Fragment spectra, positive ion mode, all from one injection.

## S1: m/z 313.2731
strong (>30%): 57.0701 [C4H9+] 71.0855 [C5H11+] 273.0755 313.2733 [C19H37O3+ precursor]
medium (5-30%): 57.0337 [C3H5O+] 67.0542 [C5H7+] 69.0699 [C5H9+] 81.0698 [C6H9+] 83.0854 [C6H11+] 85.1010 [C6H13+] 91.0541 [C7H7+] 95.0855 [C7H11+] 97.1012 [C7H13+] 109.1011 [C8H13+] 123.1163 [C9H15+ loss of C10H22O3] 149.0232 175.1115 227.1420 277.2155 283.2048 295.2271
weak (<5%): 286.1816
ID: Composition C19H37O3+; not identified further. Confidence 1.00. tR 493 s.

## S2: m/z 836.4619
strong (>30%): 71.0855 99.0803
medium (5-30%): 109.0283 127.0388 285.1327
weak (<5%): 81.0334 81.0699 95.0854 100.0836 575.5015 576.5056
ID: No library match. Formula: undetermined. Small ions: 127.0388 C6H7O3+, 109.0283 C6H5O2+, 99.0803 C6H11O+, 71.0855 C5H11+. tR 495 s.

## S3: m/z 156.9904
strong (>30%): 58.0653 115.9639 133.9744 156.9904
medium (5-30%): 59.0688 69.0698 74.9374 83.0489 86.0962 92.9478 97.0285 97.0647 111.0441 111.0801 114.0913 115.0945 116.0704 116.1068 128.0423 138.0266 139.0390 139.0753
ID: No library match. Formula: undetermined. tR 495 s.

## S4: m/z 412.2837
strong (>30%): 182.1173 [C10H16NO2+] 214.1069 412.2835 [C26H38NO3+ precursor]
medium (5-30%): 143.0853 [C11H11+] 170.1173 [C9H16NO2+] 196.0964 [C10H14NO3+] 196.1330 [C11H18NO2+] 213.1634 [C16H21+ loss of C10H17NO3] 215.1104 217.1947 [C16H25+ loss of C10H13NO3] 224.1642 [C13H22NO2+ loss of C13H16O] 225.1636 [C17H21+ loss of C9H17NO3] 231.1739 [C16H23O+ loss of C10H15NO2] 384.2892 [C25H38NO2+ loss of CO] 394.2732 [C26H36NO2+ loss of H2O] 395.2766
weak (<5%): 97.0646 [C6H9O+] 109.1010 [C8H13+] 119.0853 [C9H11+] 183.1207 201.1632 [C15H21+] 243.1740 [C17H23O+ loss of C9H15NO2]
ID: Composition C26H38NO3+; not identified further. Likely class: Prenol lipids. Confidence 0.99. tR 496 s.

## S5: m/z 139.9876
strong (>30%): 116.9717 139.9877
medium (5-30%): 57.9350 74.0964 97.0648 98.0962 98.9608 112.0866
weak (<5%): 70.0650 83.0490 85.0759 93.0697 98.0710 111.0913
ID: Probably not a sample metabolite as such: nickel adduct ion, NiC4H6N2+. Confidence 0.60. tR 498 s.

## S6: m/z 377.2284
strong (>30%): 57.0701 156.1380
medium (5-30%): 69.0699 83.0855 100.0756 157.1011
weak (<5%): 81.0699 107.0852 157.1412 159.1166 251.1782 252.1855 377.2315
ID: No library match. Tentative formulas, best first: C17H33N2O7+ (score 0.13, explains 85%). Small ions: 157.1011 C12H13+, 156.1380 C9H18NO+, 100.0756 C5H10NO+, 83.0855 C6H11+, 69.0699 C5H9+, 57.0701 C4H9+. tR 500 s.

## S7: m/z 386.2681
strong (>30%): 170.1172 [C9H16NO2+] 214.1071 368.2578 [C24H34NO2+ loss of H2O] 386.2683 [C24H36NO3+ precursor]
medium (5-30%): 81.0698 [C6H9+] 95.0855 [C7H11+] 107.0855 [C8H11+] 119.0851 [C9H11+] 120.0573 [C8H8O+•] 121.1009 [C9H13+] 122.0542 123.1165 [C9H15+] 173.1323 [C13H17+] 175.1481 [C13H19+] 189.1636 [C14H21+ loss of C10H15NO3] 191.1792 [C14H23+ loss of C10H13NO3] 196.0965 [C10H14NO3+ loss of C14H22] 196.1331 [C11H18NO2+ loss of C13H18O] 199.1480 [C15H19+ loss of C9H17NO3] 311.2938 368.3516 369.2611
ID: C24H36NO3+; most likely C24H35NO3 as [M+H]+. No structure assigned. Confidence 0.79. tR 501 s.

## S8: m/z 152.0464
strong (>30%): 111.0200 [C4H8KO+ loss of C2H3N]
medium (5-30%): 88.0041 89.0017 97.0094 100.0141 112.0176 115.9638
weak (<5%): 78.9986 110.0599 133.9743 138.9798
ID: Ion formula probably C6H11KNO+. Another ion of the same compound would help confirm this. Confidence 0.68. tR 503 s.

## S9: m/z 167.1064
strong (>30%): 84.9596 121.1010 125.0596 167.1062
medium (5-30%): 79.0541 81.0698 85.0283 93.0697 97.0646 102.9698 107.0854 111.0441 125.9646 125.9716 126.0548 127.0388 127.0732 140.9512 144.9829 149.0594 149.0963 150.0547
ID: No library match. Formula: undetermined. Neutral losses: H2O to 149.0963, C3H6 to 125.0596, CH2O2 to 121.1010, C2H4O2 to 107.0854. Small ions: 149.0963 C10H13O+, 125.0596 C7H9O2+, 121.1010 C9H13+, 111.0441 C6H7O2+, 107.0854 C8H11+, 97.0646 C6H9O+, 93.0697 C7H9+, 85.0283 C4H5O2+, 81.0698 C6H9+, 79.0541 C6H7+. tR 504 s.

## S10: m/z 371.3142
strong (>30%): 97.1010 [C7H13+] 101.0595 [C5H9O2+] 111.0439 [C6H7O2+] 129.0544 [C6H9O3+] 147.0649 [C6H11O4+]
medium (5-30%): 55.0544 [C4H7+] 57.0700 [C4H9+] 69.0699 [C5H9+] 71.0855 [C5H11+] 95.0854 [C7H11+] 115.0861 123.0805 [C8H11O+] 141.0656 141.0906 [C8H13O2+] 142.0862 161.0920 165.1271 [C11H17O+] 167.1425 [C11H19O+] 264.1589 282.1700 300.1793 335.1950
ID: [M+H]+ of C22H42O4, probably Di(2-ethylhexyl) adipate, CCCCC(CC)COC(=O)CCCCC(=O)OCC(CC)CCCC. Confidence 0.84. tR 505 s.
Possible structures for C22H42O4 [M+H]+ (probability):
- Di(2-ethylhexyl) adipate, CCCCC(CC)COC(=O)CCCCC(=O)OCC(CC)CCCC: 84%
- other: 16%

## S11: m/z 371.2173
strong (>30%): 97.1010 [C7H13+] 101.0596 [C5H9O2+] 111.0439 [C6H7O2+] 129.0543 [C6H9O3+] 147.0650 [C6H11O4+]
medium (5-30%): 55.0545 [C4H7+] 57.0701 [C4H9+] 69.0698 [C5H9+] 71.0854 [C5H11+] 91.0572 95.0856 [C7H11+] 115.0867 123.0803 [C8H11O+] 141.0658 142.0857 161.0917 165.1273 [C11H17O+] 285.0090 300.1790 335.1955 355.0688 371.2172 [C21H32NaO4+ precursor]
ID: Ion formula probably C21H32NaO4+. Another ion of the same compound would help confirm this. Confidence 0.72. tR 506 s.

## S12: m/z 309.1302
strong (>30%): 309.1301 [C14H22NaO6+ precursor]
weak (<5%): 59.0493 [C3H7O+] 69.0699 [C5H9+] 81.0698 [C6H9+] 83.0853 [C6H11+] 93.0698 [C7H9+] 95.0853 [C7H11+] 98.0599 99.0802 [C6H11O+] 121.1008 [C9H13+ loss of C5H9NaO6] 136.0616 137.0595 [C8H9O2+ loss of C6H13NaO4] 193.1214 [C12H17O2+ loss of C2H5NaO4] 273.1844 291.1956
ID: Ion formula probably C14H22NaO6+. Confidence 0.70. tR 507 s.

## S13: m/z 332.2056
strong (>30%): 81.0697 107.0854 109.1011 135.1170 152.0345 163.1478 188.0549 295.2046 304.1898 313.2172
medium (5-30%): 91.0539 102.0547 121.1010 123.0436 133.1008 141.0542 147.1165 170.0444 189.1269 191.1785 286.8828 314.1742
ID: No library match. Formula: undetermined. Small ions: 163.1478 C12H19+, 147.1165 C11H15+, 141.0542 C7H9O3+, 135.1170 C10H15+, 133.1008 C10H13+, 123.0436 C7H7O2+, 121.1010 C9H13+, 109.1011 C8H13+, 107.0854 C8H11+, 102.0547 C4H8NO2+, 91.0539 C7H7+, 81.0697 C6H9+. tR 510 s.

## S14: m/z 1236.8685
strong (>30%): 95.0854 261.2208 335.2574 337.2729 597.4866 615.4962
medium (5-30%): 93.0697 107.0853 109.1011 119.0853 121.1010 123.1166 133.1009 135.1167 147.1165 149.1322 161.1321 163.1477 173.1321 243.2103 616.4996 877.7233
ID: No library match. Formula: undetermined. Small ions: 173.1321 C13H17+, 163.1477 C12H19+, 161.1321 C12H17+, 149.1322 C11H17+, 147.1165 C11H15+, 135.1167 C10H15+, 133.1009 C10H13+, 123.1166 C9H15+, 121.1010 C9H13+, 119.0853 C9H11+, 109.1011 C8H13+, 107.0853 C8H11+, 95.0854 C7H11+, 93.0697 C7H9+. tR 512 s.

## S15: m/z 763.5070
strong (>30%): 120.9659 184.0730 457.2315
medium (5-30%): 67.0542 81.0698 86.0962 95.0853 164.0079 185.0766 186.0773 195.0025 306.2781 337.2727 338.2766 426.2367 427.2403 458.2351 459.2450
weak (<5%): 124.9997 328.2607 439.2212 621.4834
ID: Ion formula probably C41H74NNaO8P+. The selected precursor is its M+1 isotope peak. Confidence 0.62. tR 513 s.

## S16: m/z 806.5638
strong (>30%): 86.0962 [C5H12N+] 146.9814 [C2H5NaO4P+] 623.4987
medium (5-30%): 67.0542 [C5H7+] 69.0699 [C5H9+] 81.0697 [C6H9+] 83.0853 [C6H11+] 95.0853 [C7H11+] 109.1010 [C8H13+] 188.0079 [C4H8NNaO4P+] 601.5180 [C39H69O4+] 624.5022 747.4910 [C41H73NaO8P+ loss of C3H9N] 748.4932 806.5637 [C44H82NNaO8P+ precursor]
weak (<5%): 71.0729 93.0697 [C7H9+] 97.1010 121.1010
ID: Ion formula probably C44H82NNaO8P+. Likely class: Glycerophospholipids. Confidence 0.88. tR 514 s.

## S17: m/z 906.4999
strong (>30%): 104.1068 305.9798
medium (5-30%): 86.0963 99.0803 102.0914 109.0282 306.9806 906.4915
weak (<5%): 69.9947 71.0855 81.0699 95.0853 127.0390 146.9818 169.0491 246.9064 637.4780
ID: Ion formula probably C44H76NO18+. A better scan would help confirm this. tR 516 s.

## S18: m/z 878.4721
strong (>30%): 71.0855 [C5H11+] 99.0803 [C6H11O+] 109.0282 [C6H5O2+] 127.0387 [C6H7O3+]
medium (5-30%): 67.0542 [C5H7+] 79.0542 [C6H7+] 81.0334 [C5H5O+] 81.0698 [C6H9+] 93.0698 [C7H9+] 95.0854 [C7H11+] 97.0283 [C5H5O2+] 107.0853 [C8H11+] 109.1011 [C8H13+] 121.1010 [C9H13+] 135.1167 [C10H15+] 139.0387 [C7H7O3+] 169.0492 [C8H9O4+] 261.2205 [C18H29O+] 285.1327 [C14H21O6+] 597.4874 [C39H65O4+] 598.4911 599.5049
ID: C42H72NO18+; most likely C42H68O18 as [M+NH4]+. No structure assigned. Confidence 0.78. tR 517 s.

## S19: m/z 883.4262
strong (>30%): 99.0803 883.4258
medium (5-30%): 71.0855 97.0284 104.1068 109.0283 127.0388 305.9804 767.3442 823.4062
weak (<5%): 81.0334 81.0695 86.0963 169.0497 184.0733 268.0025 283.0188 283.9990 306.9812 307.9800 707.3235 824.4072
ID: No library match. Formula: undetermined. Neutral losses: C2H4O2 to 823.4062. Small ions: 127.0388 C6H7O3+, 109.0283 C6H5O2+, 104.1068 C5H14NO+, 99.0803 C6H11O+, 97.0284 C5H5O2+, 86.0963 C5H12N+, 81.0695 C6H9+, 81.0334 C5H5O+, 71.0855 C5H11+. tR 517 s.

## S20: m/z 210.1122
strong (>30%): 154.0496 [C7H8NO3+ loss of C4H8]
medium (5-30%): 112.0391 [C5H6NO2+ loss of C6H10O] 151.0385 [C8H7O3+ loss of C3H9N] 168.0649 [C8H10NO3+ loss of C3H6] 169.0494 170.0960 210.1124 [C11H16NO3+ precursor]
weak (<5%): 150.0544 [C8H8NO2+ loss of C3H8O] 155.0531 170.1171
ID: C11H16NO3+; most likely C11H15NO3 as [M+H]+. No structure assigned. Confidence 0.86. tR 519 s.

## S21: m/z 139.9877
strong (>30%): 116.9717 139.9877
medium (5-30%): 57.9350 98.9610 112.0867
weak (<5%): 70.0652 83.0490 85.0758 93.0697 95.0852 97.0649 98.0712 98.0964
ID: Probably not a sample metabolite as such: nickel adduct ion, NiC4H6N2+. Confidence 0.60. tR 520 s.

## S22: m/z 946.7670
strong (>30%): 67.0543 [C5H7+] 81.0698 [C6H9+] 93.0698 [C7H9+] 95.0854 [C7H11+] 109.1011 [C8H13+] 121.1010 [C9H13+] 277.2156 [C18H29O2+] 491.3720 [C30H51O5+] 531.4041 [C33H55O5+] 599.5024 [C39H67O4+] 613.4814 [C39H65O5+]
medium (5-30%): 69.0699 [C5H9+] 83.0855 [C6H11+] 107.0853 [C8H11+] 123.1167 [C9H15+] 133.1011 [C10H13+] 135.1167 [C10H15+] 149.1320 [C11H17+] 337.2743 [C21H37O3+] 600.5052 631.4896 769.5950
ID: Ion formula probably C57H104NO9+. tR 521 s.

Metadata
Acquired on: Q Exactive
Run type: pooled QC
Method: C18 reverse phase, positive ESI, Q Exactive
Study: Chemical and Genetic Fungal Diversity
Tags: LCMS, ALTERNARIA
